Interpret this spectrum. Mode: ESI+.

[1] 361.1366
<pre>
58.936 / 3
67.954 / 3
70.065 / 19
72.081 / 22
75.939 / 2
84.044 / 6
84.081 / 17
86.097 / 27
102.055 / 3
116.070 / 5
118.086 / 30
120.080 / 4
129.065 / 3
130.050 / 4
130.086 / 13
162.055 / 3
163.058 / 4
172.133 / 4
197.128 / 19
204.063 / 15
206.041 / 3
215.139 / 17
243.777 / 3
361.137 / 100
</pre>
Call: By mass alone: 118.086 C5H12NO2+, 86.097 C5H12N+, 84.081 C5H10N+, 72.081 C4H10N+, 70.065 C4H8N+. Often a marker: 86.097 (leucine or isoleucine immonium), 84.081 (lysine or pipecolate immonium), 70.065 (proline immonium); isomers are possible. Candidate ion formulas, none certain: C16H22N2NaO6+, score 0.12. RT = 115 s

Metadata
Organism or sample type: Homo sapiens
MS platform: Q Exactive
Preparation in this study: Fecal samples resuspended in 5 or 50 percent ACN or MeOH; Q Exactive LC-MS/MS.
Extract: 5% acetonitrile
Material: feces
Project: Fecal characterization test dataset
Keywords: feces
